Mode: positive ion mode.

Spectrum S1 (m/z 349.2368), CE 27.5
57.0343/137 (C3H5O+)
67.0550/143 (C5H7+)
69.0706/111 (C5H9+)
79.0547/163 (C6H7+)
81.0704/182 (C6H9+)
91.0546/199 (C7H7+)
93.0702/213 (C7H9+)
95.0859/181 (C7H11+)
105.0702/211 (C8H9+)
107.0858/156 (C8H11+)
117.0698/173 (C9H9+)
119.0855/194 (C9H11+)
131.0854/213 (C10H11+)
133.1010/212 (C10H13+)
145.1010/355 (C11H13+)
147.1164/169 (C11H15+)
159.1163/407 (C12H15+)
173.1322/120 (C13H17+)
239.1790/119 (C18H23+)
257.1894/245 (C18H25O+ (loss of C3H8O3))
275.2004/120 (C18H27O2+ (loss of C3H6O2))
349.2364/999 (C21H33O4+ precursor)
ID: Tentatively the lipid MG 18:4;O (C21H34O5, [M+H-H2O]+). (p = 0.55).

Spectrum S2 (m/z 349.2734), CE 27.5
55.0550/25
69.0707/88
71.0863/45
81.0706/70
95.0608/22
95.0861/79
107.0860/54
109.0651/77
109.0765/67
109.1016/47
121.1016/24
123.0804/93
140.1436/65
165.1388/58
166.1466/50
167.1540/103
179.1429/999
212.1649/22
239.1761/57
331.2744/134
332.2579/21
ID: Ranked ion formulas (unconfirmed): C22H37O3+ (49% of fragment height). If C22H37O3+: assigned ions: 179.1429 C12H19O+, 123.0804 C8H11O+, 109.1016 C8H13+, 109.0651 C7H9O+, 107.0860 C8H11+, 95.0861 C7H11+, 81.0706 C6H9+, 71.0863 C5H11+, 69.0707 C5H9+.

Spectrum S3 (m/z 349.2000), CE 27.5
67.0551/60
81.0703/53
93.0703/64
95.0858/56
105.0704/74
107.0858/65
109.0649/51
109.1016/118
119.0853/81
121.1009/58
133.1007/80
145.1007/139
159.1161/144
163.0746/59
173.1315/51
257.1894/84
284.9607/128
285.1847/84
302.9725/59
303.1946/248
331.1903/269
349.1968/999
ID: Mass differences fit H2O to 331.1903, CH2O2 to 303.1946, CH2O2 + H2O to 285.1847. Low-mass fragments fit 145.1007 C11H13+, 133.1007 C10H13+, 121.1009 C9H13+, 119.0853 C9H11+, 109.1016 C8H13+, 109.0649 C7H9O+, 107.0858 C8H11+, 105.0704 C8H9+, 95.0858 C7H11+, 93.0703 C7H9+, 81.0703 C6H9+.

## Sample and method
Species named by the depositors: Oryza sativa
Mass spectrometer: Q Exactive
Data set: Reference metabolome of Oryza sativa, several tissues, redundant spectra removed
